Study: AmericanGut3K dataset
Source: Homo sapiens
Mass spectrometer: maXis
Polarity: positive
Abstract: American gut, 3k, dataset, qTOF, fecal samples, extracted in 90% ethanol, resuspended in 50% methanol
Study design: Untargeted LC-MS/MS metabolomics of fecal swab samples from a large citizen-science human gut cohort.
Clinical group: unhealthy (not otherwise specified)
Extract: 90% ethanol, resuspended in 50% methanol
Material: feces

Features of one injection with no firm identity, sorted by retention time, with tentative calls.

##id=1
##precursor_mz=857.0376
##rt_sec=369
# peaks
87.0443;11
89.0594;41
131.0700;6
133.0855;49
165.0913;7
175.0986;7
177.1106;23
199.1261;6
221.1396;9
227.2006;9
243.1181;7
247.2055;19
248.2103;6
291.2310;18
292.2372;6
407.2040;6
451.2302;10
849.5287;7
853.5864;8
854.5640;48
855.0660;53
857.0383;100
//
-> Low-mass fragments fit 165.0913 C10H13O2+, 133.0855 C6H13O3+, 131.0700 C6H11O3+, 89.0594 C4H9O2+, 87.0443 C4H7O2+. Commonly read as 133.0855 (polyethylene glycol unit), 89.0594 (polyethylene glycol unit), though other structures fit. No formula scored well. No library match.

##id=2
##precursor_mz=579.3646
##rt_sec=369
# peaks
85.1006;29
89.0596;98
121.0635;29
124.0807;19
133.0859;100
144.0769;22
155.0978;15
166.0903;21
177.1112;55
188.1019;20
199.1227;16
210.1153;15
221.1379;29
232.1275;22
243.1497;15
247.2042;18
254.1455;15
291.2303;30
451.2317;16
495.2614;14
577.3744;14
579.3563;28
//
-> Low-mass fragments fit 133.0859 C6H13O3+, 89.0596 C4H9O2+, 85.1006 C6H13+. Commonly read as 133.0859 (polyethylene glycol unit), 89.0596 (polyethylene glycol unit), though other structures fit. No formula scored well. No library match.

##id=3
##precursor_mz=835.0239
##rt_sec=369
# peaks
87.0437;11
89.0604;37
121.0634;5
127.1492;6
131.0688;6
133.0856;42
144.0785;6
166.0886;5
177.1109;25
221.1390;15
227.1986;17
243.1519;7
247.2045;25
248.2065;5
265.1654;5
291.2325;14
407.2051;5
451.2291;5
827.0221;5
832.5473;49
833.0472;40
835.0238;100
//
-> Low-mass fragments fit 133.0856 C6H13O3+, 87.0437 C4H7O2+. Commonly read as 133.0856 (polyethylene glycol unit), though other structures fit. No formula scored well. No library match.

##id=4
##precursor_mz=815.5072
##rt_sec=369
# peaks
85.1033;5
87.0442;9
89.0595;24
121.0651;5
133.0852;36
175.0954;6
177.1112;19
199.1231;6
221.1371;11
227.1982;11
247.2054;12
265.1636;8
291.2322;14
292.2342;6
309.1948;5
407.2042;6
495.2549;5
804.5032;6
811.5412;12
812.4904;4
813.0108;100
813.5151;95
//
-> Low-mass fragments fit 89.0595 C4H9O2+, 87.0442 C4H7O2+. Commonly read as 89.0595 (polyethylene glycol unit), though other structures fit. No formula scored well. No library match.

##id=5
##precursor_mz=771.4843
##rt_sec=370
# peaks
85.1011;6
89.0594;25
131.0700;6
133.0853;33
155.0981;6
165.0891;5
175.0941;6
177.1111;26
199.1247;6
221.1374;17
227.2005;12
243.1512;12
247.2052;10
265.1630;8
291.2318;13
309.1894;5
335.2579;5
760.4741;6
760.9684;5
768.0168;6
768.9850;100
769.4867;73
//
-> Tentative composition C39H72NaO13+. This scan alone may not settle the call.

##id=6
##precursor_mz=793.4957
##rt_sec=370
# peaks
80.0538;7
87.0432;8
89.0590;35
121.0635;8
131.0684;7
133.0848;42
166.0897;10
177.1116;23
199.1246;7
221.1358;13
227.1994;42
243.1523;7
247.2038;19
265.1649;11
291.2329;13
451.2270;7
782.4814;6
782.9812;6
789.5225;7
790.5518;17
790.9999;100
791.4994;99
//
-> Low-mass fragments fit 89.0590 C4H9O2+, 87.0432 C4H7O2+. Commonly read as 89.0590 (polyethylene glycol unit), though other structures fit. No formula scored well. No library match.

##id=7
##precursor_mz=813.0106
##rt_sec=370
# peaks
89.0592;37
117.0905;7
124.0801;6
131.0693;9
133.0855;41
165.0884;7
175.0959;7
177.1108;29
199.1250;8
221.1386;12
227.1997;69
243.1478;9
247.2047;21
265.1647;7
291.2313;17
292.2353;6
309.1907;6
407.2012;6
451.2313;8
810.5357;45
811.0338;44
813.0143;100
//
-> Low-mass fragments fit 133.0855 C6H13O3+, 89.0592 C4H9O2+. Commonly read as 133.0855 (polyethylene glycol unit), 89.0592 (polyethylene glycol unit), though other structures fit. No formula scored well. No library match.

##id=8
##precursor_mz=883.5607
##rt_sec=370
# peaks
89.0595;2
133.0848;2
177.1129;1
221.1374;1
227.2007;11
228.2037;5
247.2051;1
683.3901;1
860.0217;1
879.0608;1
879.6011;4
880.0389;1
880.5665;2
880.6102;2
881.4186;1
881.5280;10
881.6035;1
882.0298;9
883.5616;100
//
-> Tentatively CCCCCCCCCCCC(=O)OCCOCCOCCOCCOCCOCCOCCOCCOCCOCCOCCOCCOCCOCCOCCO or a related isomer (C42H84O17, [M+Na]+).

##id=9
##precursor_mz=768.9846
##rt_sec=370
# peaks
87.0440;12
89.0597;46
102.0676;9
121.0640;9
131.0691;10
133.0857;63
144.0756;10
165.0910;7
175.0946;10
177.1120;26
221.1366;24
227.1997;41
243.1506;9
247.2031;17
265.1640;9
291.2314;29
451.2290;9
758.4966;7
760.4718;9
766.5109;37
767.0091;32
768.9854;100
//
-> Low-mass fragments fit 165.0910 C10H13O2+, 144.0756 C5H10N3O2+, 133.0857 C6H13O3+, 89.0597 C4H9O2+, 87.0440 C4H7O2+. Commonly read as 133.0857 (polyethylene glycol unit), 89.0597 (polyethylene glycol unit), though other structures fit. No formula scored well. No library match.

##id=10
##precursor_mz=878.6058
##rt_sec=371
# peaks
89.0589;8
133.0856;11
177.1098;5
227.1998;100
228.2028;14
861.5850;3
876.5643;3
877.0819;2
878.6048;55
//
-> [M+NH4]+ of C42H84O17; probably CCCCCCCCCCCC(=O)OCCOCCOCCOCCOCCOCCOCCOCCOCCOCCOCCOCCOCCOCCOCCO or a near isomer. Likely class: Fatty Acyls. (p = 0.76).
Structure candidates for C42H84O17 [M+NH4]+, most likely first: CCCCCCCCCCCC(=O)OCCOCCOCCOCCOCCOCCOCCOCCOCCOCCOCCOCCOCCOCCOCCO, p=76%; none of these, p=24%
Fragment ions: 878.6048 = C42H88NO17+ precursor; 227.1998 = C14H27O2+; 133.0856 = C6H13O3+; 89.0589 = C4H9O2+

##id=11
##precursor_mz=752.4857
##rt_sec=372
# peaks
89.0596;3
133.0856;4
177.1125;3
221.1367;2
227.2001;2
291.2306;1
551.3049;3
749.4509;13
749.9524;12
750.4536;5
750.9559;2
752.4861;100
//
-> Low-mass fragments fit 133.0856 C6H13O3+, 89.0596 C4H9O2+. Commonly read as 133.0856 (polyethylene glycol unit), 89.0596 (polyethylene glycol unit), though other structures fit. No formula scored well. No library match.

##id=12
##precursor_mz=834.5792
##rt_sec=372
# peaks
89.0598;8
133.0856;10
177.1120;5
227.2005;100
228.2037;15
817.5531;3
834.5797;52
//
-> [M+NH4]+ of C40H80O16; probably CCCCCCCCCCCC(=O)OCCOCCOCCOCCOCCOCCOCCOCCOCCOCCOCCOCCOCCOCCO or a near isomer. Likely class: Fatty Acyls. (p = 0.76).
Structure candidates for C40H80O16 [M+NH4]+, most likely first: CCCCCCCCCCCC(=O)OCCOCCOCCOCCOCCOCCOCCOCCOCCOCCOCCOCCOCCOCCO, p=76%; none of these, p=24%
Fragment ions: 834.5797 = C40H84NO16+ precursor; 227.2005 = C14H27O2+; 177.1120 = C8H17O4+; 133.0856 = C6H13O3+; 89.0598 = C4H9O2+

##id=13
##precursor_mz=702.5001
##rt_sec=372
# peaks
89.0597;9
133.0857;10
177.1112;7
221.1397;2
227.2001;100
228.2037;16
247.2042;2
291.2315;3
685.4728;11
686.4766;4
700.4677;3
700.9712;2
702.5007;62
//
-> [M+NH4]+ of C34H68O13; probably CCCCCCCCCCCC(=O)OCCOCCOCCOCCOCCOCCOCCOCCOCCOCCOCCO or a near isomer. Likely class: Fatty Acyls. (p = 0.75).
Structure candidates for C34H68O13 [M+NH4]+, most likely first: CCCCCCCCCCCC(=O)OCCOCCOCCOCCOCCOCCOCCOCCOCCOCCOCCO, p=75%; none of these, p=25%
Fragment ions: 702.5007 = C34H72NO13+ precursor; 685.4728 = C34H69O13+ (NH3 lost); 227.2001 = C14H27O2+; 177.1112 = C8H17O4+; 133.0857 = C6H13O3+; 89.0597 = C4H9O2+

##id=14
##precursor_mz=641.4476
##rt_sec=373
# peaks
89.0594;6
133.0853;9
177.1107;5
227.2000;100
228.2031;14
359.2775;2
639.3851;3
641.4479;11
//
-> [M+H]+ of C32H64O12; probably CCCCCCCCCCCC(=O)OCCOCCOCCOCCOCCOCCOCCOCCOCCOCCO or a near isomer. Likely class: Fatty Acyls. (p = 0.78).
Structure candidates for C32H64O12 [M+H]+, most likely first: CCCCCCCCCCCC(=O)OCCOCCOCCOCCOCCOCCOCCOCCOCCOCCO, p=78%; none of these, p=22%
Fragment ions: 641.4479 = C32H65O12+ precursor; 227.2000 = C14H27O2+; 177.1107 = C8H17O4+; 133.0853 = C6H13O3+; 89.0594 = C4H9O2+

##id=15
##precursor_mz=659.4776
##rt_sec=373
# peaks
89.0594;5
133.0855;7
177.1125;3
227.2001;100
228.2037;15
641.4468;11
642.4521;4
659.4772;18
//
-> Low-mass fragments fit 133.0855 C6H13O3+, 89.0594 C4H9O2+. No formula scored well. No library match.

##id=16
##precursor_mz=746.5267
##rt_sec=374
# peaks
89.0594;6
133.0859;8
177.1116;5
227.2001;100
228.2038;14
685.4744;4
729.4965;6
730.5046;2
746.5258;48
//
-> [M+NH4]+ of C36H72O14; probably CCCCCCCCCCCC(=O)OCCOCCOCCOCCOCCOCCOCCOCCOCCOCCOCCOCCO or a near isomer. Likely class: Fatty Acyls. (p = 0.72).
Structure candidates for C36H72O14 [M+NH4]+, most likely first: CCCCCCCCCCCC(=O)OCCOCCOCCOCCOCCOCCOCCOCCOCCOCCOCCOCCO, p=72%; none of these, p=28%
Fragment ions: 746.5258 = C36H76NO14+ precursor; 729.4965 = C36H73O14+ (NH3 lost); 227.2001 = C14H27O2+; 177.1116 = C8H17O4+; 133.0859 = C6H13O3+; 89.0594 = C4H9O2+

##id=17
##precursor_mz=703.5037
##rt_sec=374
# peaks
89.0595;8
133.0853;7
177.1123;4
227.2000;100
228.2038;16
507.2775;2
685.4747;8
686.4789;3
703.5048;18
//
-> Tentative composition C34H72NO13+. The selected precursor is its M+1 isotope peak. (p = 0.60)

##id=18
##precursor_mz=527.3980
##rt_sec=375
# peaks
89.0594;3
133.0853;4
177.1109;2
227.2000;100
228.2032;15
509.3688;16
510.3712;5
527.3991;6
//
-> Tentative composition C26H56NO9+. The selected precursor is its M+1 isotope peak. (p = 0.60)

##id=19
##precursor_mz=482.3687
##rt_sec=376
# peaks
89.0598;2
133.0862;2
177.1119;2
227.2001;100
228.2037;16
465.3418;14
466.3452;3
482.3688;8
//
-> [M+NH4]+ of C24H48O8; probably CCCCCCCCCCCC(=O)OCCOCCOCCOCCOCCOCCO or a near isomer. Likely class: Fatty Acyls. (p = 0.77).
Structure candidates for C24H48O8 [M+NH4]+, most likely first: CCCCCCCCCCCC(=O)OCCOCCOCCOCCOCCOCCO, p=77%; none of these, p=23%
Fragment ions: 482.3688 = C24H52NO8+ precursor; 465.3418 = C24H49O8+ (NH3 lost); 227.2001 = C14H27O2+

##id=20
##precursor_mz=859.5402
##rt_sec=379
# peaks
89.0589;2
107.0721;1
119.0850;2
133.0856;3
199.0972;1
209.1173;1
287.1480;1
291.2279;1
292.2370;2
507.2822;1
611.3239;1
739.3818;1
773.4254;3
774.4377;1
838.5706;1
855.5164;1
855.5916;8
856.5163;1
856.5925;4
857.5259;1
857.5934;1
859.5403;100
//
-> Tentative composition C43H80NaO15+. Another ion of the same compound would help confirm this.

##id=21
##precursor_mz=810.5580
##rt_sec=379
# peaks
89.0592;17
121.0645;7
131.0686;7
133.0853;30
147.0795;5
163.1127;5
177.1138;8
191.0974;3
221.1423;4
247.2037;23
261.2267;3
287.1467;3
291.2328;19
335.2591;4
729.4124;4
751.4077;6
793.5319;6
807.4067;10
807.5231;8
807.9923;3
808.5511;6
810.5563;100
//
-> Tentative composition C41H80NO14+. This scan alone may not settle the call.

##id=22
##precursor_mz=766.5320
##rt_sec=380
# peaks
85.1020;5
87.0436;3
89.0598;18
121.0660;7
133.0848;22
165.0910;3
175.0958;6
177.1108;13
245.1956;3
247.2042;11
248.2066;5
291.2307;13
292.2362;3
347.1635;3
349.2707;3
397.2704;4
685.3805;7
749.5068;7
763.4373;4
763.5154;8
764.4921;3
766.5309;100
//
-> Tentative composition C39H76NO13+. (p = 0.59).
Structure candidates for C39H72O13 [M+NH4]+, most likely first: CCCCCCCCCc1ccc(OCCOCCOCCOCCOCCOCCOCCOCCOCCOCCOCCOCCO)cc1, p=48%; none of these, p=52%
Fragment ions: 766.5309 = C39H76NO13+ precursor; 347.1635 = C23H23O3+; 291.2307 = C19H31O2+; 247.2042 = C17H27O+; 177.1108 = C8H17O4+; 175.0958 = C8H15O4+; 165.0910 = C10H13O2+; 133.0848 = C6H13O3+; 89.0598 = C4H9O2+; 87.0436 = C4H7O2+
